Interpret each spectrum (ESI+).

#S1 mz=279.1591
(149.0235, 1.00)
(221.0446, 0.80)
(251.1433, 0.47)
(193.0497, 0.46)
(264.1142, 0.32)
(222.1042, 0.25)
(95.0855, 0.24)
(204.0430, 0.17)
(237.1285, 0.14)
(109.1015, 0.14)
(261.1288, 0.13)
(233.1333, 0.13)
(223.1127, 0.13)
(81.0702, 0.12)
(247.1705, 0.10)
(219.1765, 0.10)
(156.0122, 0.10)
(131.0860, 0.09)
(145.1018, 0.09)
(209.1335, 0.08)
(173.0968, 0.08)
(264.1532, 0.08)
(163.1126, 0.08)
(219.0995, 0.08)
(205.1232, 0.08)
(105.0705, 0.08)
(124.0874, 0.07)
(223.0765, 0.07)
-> Ion formula C16H23O4+; adduct and structure open. RT = 1155 s

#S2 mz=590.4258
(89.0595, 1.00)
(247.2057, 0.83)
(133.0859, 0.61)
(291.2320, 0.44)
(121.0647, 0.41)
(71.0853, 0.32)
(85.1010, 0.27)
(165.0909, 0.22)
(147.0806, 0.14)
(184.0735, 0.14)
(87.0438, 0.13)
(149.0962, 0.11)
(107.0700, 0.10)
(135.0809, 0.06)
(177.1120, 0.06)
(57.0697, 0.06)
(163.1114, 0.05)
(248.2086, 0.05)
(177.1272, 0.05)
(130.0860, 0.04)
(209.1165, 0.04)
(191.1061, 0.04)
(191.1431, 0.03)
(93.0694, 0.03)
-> Tentatively CCCCCCCCCc1ccc(OCCOCCOCCOCCOCCOCCOCCOCCO)cc1 or a related isomer (C31H56O9, [M+NH4]+). Likely class: Phenol ethers. Confidence 0.52. RT = 1164 s.
Peak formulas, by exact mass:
291.2320 C19H31O2+
247.2057 C17H27O+
209.1165 C12H17O3+
184.0735 C9H12O4+•
177.1272 C12H17O+
165.0909 C10H13O2+
163.1114 C11H15O+
149.0962 C10H13O+
147.0806 C10H11O+
135.0809 C9H11O+
121.0647 C8H9O+
107.0700 C4H11O3+
87.0438 C4H7O2+
85.1010 C6H13+
71.0853 C5H11+
57.0697 C4H9+
Ranked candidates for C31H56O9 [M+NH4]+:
CCCCCCCCCc1ccc(OCCOCCOCCOCCOCCOCCOCCOCCO)cc1: 30%
CCCCCCC(C)(C)c1ccc(OCCOCCOCCOCCOCCOCCOCCOCCO)cc1: 20%
other: 50%

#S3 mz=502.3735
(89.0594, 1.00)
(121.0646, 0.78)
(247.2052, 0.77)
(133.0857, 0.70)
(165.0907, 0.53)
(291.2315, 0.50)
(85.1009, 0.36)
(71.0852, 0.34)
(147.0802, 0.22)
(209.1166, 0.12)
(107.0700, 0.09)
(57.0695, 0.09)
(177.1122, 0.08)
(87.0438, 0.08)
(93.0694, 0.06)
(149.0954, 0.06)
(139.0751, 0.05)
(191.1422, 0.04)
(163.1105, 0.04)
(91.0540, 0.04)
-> Tentatively CCCCCCCCCc1ccc(OCCOCCOCCOCCOCCOCCO)cc1 or a related isomer (C27H48O7, [M+NH4]+). Likely class: Phenol ethers. Confidence 0.52. RT = 1168 s.
Peak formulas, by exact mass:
247.2052 C17H27O+
209.1166 C12H17O3+
191.1422 C13H19O+
165.0907 C10H13O2+
149.0954 C10H13O+
147.0802 C10H11O+
139.0751 C8H11O2+
121.0646 C8H9O+
107.0700 C4H11O3+
93.0694 C7H9+
91.0540 C7H7+
87.0438 C4H7O2+
85.1009 C6H13+
71.0852 C5H11+
57.0695 C4H9+
Ranked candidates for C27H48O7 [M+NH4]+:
CCCCCCCCCc1ccc(OCCOCCOCCOCCOCCOCCO)cc1: 41%
CCCCCCC(C)(C)c1ccc(OCCOCCOCCOCCOCCOCCO)cc1: 15%
CCCCCCCCCc1ccccc1OCCOCCOCCOCCOCCOCCO: 5%
other: 39%

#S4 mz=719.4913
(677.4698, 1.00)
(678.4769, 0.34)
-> Tentative composition C36H72NaO12+. This ion alone may not settle the call. RT = 1176 s

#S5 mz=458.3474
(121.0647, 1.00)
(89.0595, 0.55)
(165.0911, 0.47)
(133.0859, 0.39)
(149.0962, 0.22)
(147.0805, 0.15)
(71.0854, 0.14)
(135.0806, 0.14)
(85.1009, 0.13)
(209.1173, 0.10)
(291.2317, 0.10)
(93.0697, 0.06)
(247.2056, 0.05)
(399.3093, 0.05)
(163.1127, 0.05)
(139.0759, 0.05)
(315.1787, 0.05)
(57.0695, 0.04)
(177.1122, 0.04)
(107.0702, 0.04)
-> Tentatively CCCCCCCCCc1ccc(OCCOCCOCCOCCOCCO)cc1 or a related isomer (C25H44O6, [M+NH4]+). Likely class: Benzene and substituted derivatives. Confidence 0.51. RT = 1179 s.
Peak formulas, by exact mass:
399.3093 C23H43O5+ (C2H5NO lost)
247.2056 C17H27O+
209.1173 C12H17O3+
165.0911 C10H13O2+
149.0962 C10H13O+
147.0805 C10H11O+
139.0759 C8H11O2+
135.0806 C9H11O+
121.0647 C8H9O+
93.0697 C7H9+
85.1009 C6H13+
71.0854 C5H11+
57.0695 C4H9+
Ranked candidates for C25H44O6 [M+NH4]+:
CCCCCCC(C)(C)c1ccc(OCCOCCOCCOCCOCCO)cc1: 28%
CCCCCCCCCc1ccc(OCCOCCOCCOCCOCCO)cc1: 14%
other: 58%

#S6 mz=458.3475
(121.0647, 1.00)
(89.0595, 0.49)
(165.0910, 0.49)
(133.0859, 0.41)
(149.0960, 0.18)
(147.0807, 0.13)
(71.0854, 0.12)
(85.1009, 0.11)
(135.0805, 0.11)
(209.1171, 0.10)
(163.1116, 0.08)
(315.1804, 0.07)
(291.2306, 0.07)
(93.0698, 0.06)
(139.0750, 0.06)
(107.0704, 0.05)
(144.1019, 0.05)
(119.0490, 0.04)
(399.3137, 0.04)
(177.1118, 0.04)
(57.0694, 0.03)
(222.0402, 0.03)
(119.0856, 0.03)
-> Tentatively CCCCCCCCCc1ccc(OCCOCCOCCOCCOCCO)cc1 or a related isomer (C25H44O6, [M+NH4]+). Likely class: Benzene and substituted derivatives. Confidence 0.51. RT = 1180 s.
Peak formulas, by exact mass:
315.1804 C16H27O6+
209.1171 C12H17O3+
165.0910 C10H13O2+
163.1116 C11H15O+
149.0960 C10H13O+
147.0807 C10H11O+
139.0750 C8H11O2+
135.0805 C9H11O+
121.0647 C8H9O+
119.0490 C8H7O+
107.0704 C4H11O3+
93.0698 C7H9+
85.1009 C6H13+
71.0854 C5H11+
Ranked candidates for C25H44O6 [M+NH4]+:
CCCCCCCCCc1ccc(OCCOCCOCCOCCOCCO)cc1: 17%
CCCCCCC(C)(C)c1ccc(OCCOCCOCCOCCOCCO)cc1: 13%
other: 70%

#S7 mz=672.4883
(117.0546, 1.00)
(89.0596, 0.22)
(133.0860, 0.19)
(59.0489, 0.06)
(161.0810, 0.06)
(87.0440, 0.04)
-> Tentatively CCCCCCCCCCCCOCCOCCOCCOCCOCCOCCOCCOCCOCCOCC(=O)OC or a related isomer (C33H66O12, [M+NH4]+). Likely class: Carboxylic acids and derivatives. Confidence 0.69. RT = 1192 s.
Peak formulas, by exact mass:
161.0810 C7H13O4+
133.0860 C6H13O3+
117.0546 C5H9O3+
89.0596 C4H9O2+
87.0440 C4H7O2+
59.0489 C3H7O+
Ranked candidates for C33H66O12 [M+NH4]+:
CCCCCCCCCCCCOCCOCCOCCOCCOCCOCCOCCOCCOCCOCC(=O)OC: 69%
other: 31%

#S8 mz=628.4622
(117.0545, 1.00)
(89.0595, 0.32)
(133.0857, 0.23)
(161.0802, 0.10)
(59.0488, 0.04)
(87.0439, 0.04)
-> Tentatively CCCCCCCCCCCCOCCOCCOCCOCCOCCOCCOCCOCCOCC(=O)OC or a related isomer (C31H62O11, [M+NH4]+). Confidence 0.67. RT = 1195 s.
Peak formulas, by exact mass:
161.0802 C7H13O4+
133.0857 C6H13O3+
117.0545 C5H9O3+
89.0595 C4H9O2+
59.0488 C3H7O+
Ranked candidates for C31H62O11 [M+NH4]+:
CCCCCCCCCCCCOCCOCCOCCOCCOCCOCCOCCOCCOCC(=O)OC: 67%
other: 33%

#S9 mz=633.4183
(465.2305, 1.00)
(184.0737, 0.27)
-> Tentatively CCCCCCCCCCCCOCCOCCOCCOCCOCCOCCOCCOCCOCC(=O)OC or a related isomer (C31H62O11, [M+Na]+). Likely class: Carboxylic acids and derivatives. This ion alone may not settle the call. Confidence 0.61. RT = 1199 s.
Peak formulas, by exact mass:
465.2305 C19H38NaO11+
184.0737 C9H12O4+•

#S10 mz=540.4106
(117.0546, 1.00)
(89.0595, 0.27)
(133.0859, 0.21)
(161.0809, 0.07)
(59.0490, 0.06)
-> [M+NH4]+ of C27H54O9; probably CCCCCCCCCCCCOCCOCCOCCOCCOCCOCCOCC(=O)OC or a near isomer. Likely class: Carboxylic acids and derivatives. Confidence 0.76. RT = 1204 s.
Peak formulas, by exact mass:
161.0809 C7H13O4+
133.0859 C6H13O3+
117.0546 C5H9O3+
89.0595 C4H9O2+
59.0490 C3H7O+
Ranked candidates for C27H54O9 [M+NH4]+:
CCCCCCCCCCCCOCCOCCOCCOCCOCCOCCOCC(=O)OC: 76%
other: 24%

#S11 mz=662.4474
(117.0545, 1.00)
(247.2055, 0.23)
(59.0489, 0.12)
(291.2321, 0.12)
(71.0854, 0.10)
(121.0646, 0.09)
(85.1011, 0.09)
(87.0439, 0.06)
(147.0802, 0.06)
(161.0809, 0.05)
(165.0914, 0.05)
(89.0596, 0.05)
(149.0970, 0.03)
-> Tentatively CCCCCCCCCc1ccc(OCCOCCOCCOCCOCCOCCOCCOCCOCC(=O)OC)cc1 or a related isomer (C34H60O11, [M+NH4]+). Confidence 0.53. RT = 1207 s.
Peak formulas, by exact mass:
291.2321 C19H31O2+
247.2055 C17H27O+
165.0914 C10H13O2+
161.0809 C7H13O4+
147.0802 C10H11O+
121.0646 C8H9O+
117.0545 C5H9O3+
89.0596 C4H9O2+
87.0439 C4H7O2+
85.1011 C6H13+
71.0854 C5H11+
59.0489 C3H7O+
Ranked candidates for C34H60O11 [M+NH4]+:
CCCCCCCCCc1ccc(OCCOCCOCCOCCOCCOCCOCCOCCOCC(=O)OC)cc1: 40%
CCCCCCCCCc1ccc(OCCOCCOCCOCCOCCOCCOCCOCCOCCC(=O)O)cc1: 5%
CCC(C)(C)CC(C)(C)c1ccc(OCCOCCOCCOCCOCCOCCOCCOCCOCC(=O)OC)cc1 (in silico): 3%
other: 52%

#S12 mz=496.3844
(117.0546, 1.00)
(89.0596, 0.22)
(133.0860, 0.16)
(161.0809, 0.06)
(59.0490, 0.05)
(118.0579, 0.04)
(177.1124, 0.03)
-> [M+NH4]+ of C25H50O8; probably CCCCCCCCCCCCOCCOCCOCCOCCOCCOCC(=O)OC or a near isomer. Likely class: Carboxylic acids and derivatives. Confidence 0.73. RT = 1209 s.
Peak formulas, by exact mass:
161.0809 C7H13O4+
133.0860 C6H13O3+
117.0546 C5H9O3+
89.0596 C4H9O2+
59.0490 C3H7O+
Ranked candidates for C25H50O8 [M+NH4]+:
CCCCCCCCCCCCOCCOCCOCCOCCOCCOCC(=O)OC: 73%
other: 27%

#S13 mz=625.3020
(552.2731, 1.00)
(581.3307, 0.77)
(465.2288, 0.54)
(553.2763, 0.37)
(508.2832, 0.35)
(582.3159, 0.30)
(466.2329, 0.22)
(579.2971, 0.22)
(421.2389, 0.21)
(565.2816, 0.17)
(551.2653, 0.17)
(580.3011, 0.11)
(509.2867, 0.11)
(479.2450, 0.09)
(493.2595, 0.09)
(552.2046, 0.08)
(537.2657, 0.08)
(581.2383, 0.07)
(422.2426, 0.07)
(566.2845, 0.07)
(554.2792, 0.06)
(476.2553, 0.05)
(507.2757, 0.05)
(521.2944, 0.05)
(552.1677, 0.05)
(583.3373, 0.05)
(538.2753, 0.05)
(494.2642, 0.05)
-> Likely formula C36H40N4O6 ([M+H]+, ion C36H41N4O6+). Likely class: Tetrapyrroles and derivatives. Confidence 0.81. RT = 1210 s.
Peak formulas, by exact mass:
581.2383 C33H33N4O6+ (C3H8 lost)
579.2971 C35H39N4O4+ (CH2O2 lost)
565.2816 C34H37N4O4+ (C2H4O2 lost)
551.2653 C33H35N4O4+ (C3H6O2 lost)
507.2757 C32H35N4O2+
493.2595 C31H33N4O2+
479.2450 C30H31N4O2+
465.2288 C29H29N4O2+
421.2389 C28H29N4+
Ranked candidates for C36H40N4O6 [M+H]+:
C=CC1=C(C)C2=NC1=CC1=NC(=CC3=C(C)C(=C(O)O)C(=N3)C(CC(=O)OCC)=C3NC(=C2)C(C)C3CCC(=O)O)C(CC)=C1C: 8%
CCC1=C(C)C2=CC3=C(C=CO)C(C)(O)C(=CC4=NC(=CC5=NC(=CC1=N2)C(C)=C5CCC(=O)OC)C(CCC(=O)OC)=C4C)N3: 6%
other: 86%

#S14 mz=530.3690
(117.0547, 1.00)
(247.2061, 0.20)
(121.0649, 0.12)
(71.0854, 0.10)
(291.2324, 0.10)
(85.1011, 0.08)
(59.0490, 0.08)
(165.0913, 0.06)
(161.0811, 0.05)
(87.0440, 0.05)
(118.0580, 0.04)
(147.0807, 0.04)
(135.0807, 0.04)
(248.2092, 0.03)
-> Tentatively CCCCCCCCCc1ccc(OCCOCCOCCOCCOCCOCC(=O)OC)cc1 or a related isomer (C28H48O8, [M+NH4]+). Confidence 0.51. RT = 1214 s.
Peak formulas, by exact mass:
291.2324 C19H31O2+
247.2061 C17H27O+
165.0913 C10H13O2+
161.0811 C7H13O4+
147.0807 C10H11O+
121.0649 C8H9O+
117.0547 C5H9O3+
87.0440 C4H7O2+
85.1011 C6H13+
71.0854 C5H11+
59.0490 C3H7O+
Ranked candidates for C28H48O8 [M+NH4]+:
CCCCCCCCCc1ccc(OCCOCCOCCOCCOCCOCC(=O)OC)cc1: 27%
CCCCCCC(C)(C)c1ccc(OCCOCCOCCOCCOCCOCC(=O)OC)cc1 (in silico): 9%
other: 64%

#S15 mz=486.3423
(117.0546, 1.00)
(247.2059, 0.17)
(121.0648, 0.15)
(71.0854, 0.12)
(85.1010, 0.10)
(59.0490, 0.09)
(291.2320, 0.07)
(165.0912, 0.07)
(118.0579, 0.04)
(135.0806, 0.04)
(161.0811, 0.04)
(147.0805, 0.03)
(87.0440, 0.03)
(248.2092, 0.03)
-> Tentatively CCCCCCCCCc1ccc(OCCOCCOCCOCCOCC(=O)OC)cc1 or a related isomer (C26H44O7, [M+NH4]+). Confidence 0.52. RT = 1218 s.
Peak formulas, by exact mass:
291.2320 C19H31O2+
247.2059 C17H27O+
165.0912 C10H13O2+
135.0806 C9H11O+
121.0648 C8H9O+
117.0546 C5H9O3+
85.1010 C6H13+
71.0854 C5H11+
59.0490 C3H7O+
Ranked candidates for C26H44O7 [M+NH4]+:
CCCCCCCCCc1ccc(OCCOCCOCCOCCOCC(=O)OC)cc1: 27%
other: 73%

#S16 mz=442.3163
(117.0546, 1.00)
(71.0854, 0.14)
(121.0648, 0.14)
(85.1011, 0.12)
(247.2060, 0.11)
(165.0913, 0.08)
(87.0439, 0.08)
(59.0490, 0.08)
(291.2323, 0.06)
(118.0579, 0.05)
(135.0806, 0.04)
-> Tentatively CCCCCCCCCc1ccc(OCCOCCOCCOCC(=O)OC)cc1 or a related isomer (C24H40O6, [M+NH4]+). Likely class: Phenol ethers. Confidence 0.52. RT = 1222 s.
Peak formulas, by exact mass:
291.2323 C19H31O2+
247.2060 C17H27O+
165.0913 C10H13O2+
135.0806 C9H11O+
121.0648 C8H9O+
117.0546 C5H9O3+
87.0439 C4H7O2+
85.1011 C6H13+
71.0854 C5H11+
59.0490 C3H7O+
Ranked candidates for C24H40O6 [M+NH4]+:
CCCCCCCCCc1ccc(OCCOCCOCCOCC(=O)OC)cc1: 43%
CCCCCCC(C)(C)c1ccc(OCCOCCOCCOCC(=O)OC)cc1 (in silico): 4%
other: 53%

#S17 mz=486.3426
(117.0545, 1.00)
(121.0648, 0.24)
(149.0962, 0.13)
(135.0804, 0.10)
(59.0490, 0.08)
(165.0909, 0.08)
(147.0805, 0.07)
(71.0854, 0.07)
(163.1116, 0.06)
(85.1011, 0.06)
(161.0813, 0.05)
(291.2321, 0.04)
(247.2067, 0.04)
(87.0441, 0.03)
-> Tentatively CCCCCCCCCc1ccc(OCCOCCOCCOCCOCC(=O)OC)cc1 or a related isomer (C26H44O7, [M+NH4]+). Confidence 0.52. RT = 1227 s.
Peak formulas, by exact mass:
165.0909 C10H13O2+
163.1116 C11H15O+
161.0813 C7H13O4+
149.0962 C10H13O+
147.0805 C10H11O+
135.0804 C9H11O+
121.0648 C8H9O+
117.0545 C5H9O3+
85.1011 C6H13+
71.0854 C5H11+
59.0490 C3H7O+
Ranked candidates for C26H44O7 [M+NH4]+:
CCCCCCCCCc1ccc(OCCOCCOCCOCCOCC(=O)OC)cc1: 27%
other: 73%

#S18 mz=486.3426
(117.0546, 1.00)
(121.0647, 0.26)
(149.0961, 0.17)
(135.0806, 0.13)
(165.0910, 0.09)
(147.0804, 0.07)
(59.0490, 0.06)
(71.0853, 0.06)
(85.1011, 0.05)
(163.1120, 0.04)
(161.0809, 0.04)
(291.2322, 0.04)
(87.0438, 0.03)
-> Tentatively CCCCCCCCCc1ccc(OCCOCCOCCOCCOCC(=O)OC)cc1 or a related isomer (C26H44O7, [M+NH4]+). Confidence 0.52. RT = 1228 s.
Peak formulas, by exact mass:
165.0910 C10H13O2+
163.1120 C11H15O+
161.0809 C7H13O4+
149.0961 C10H13O+
147.0804 C10H11O+
135.0806 C9H11O+
121.0647 C8H9O+
117.0546 C5H9O3+
85.1011 C6H13+
71.0853 C5H11+
59.0490 C3H7O+
Ranked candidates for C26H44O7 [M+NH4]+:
CCCCCCCCCc1ccc(OCCOCCOCCOCCOCC(=O)OC)cc1: 27%
other: 73%

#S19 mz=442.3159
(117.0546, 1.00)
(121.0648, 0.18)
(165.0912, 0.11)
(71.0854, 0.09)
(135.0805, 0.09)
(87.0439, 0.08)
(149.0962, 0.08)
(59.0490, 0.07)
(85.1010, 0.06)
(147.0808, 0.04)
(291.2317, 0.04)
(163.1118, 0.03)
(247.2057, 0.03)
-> Tentatively CCCCCCCCCc1ccc(OCCOCCOCCOCC(=O)OC)cc1 or a related isomer (C24H40O6, [M+NH4]+). Confidence 0.52. RT = 1230 s.
Peak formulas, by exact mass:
165.0912 C10H13O2+
149.0962 C10H13O+
135.0805 C9H11O+
121.0648 C8H9O+
117.0546 C5H9O3+
87.0439 C4H7O2+
85.1010 C6H13+
71.0854 C5H11+
59.0490 C3H7O+
Ranked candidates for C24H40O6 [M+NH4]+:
CCCCCCCCCc1ccc(OCCOCCOCCOCC(=O)OC)cc1: 43%
CCCCCCC(C)(C)c1ccc(OCCOCCOCCOCC(=O)OC)cc1 (in silico): 4%
other: 53%

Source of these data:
Source given for the study: environmental samples
MS platform: Q Exactive
Preparation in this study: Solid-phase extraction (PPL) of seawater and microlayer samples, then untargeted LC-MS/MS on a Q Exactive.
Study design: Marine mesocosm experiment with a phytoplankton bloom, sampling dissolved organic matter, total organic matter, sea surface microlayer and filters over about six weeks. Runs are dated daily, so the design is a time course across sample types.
Extract: solid-phase extraction (PPL)
Material: total organic matter
Setting: seaspray mesocosm
Dataset: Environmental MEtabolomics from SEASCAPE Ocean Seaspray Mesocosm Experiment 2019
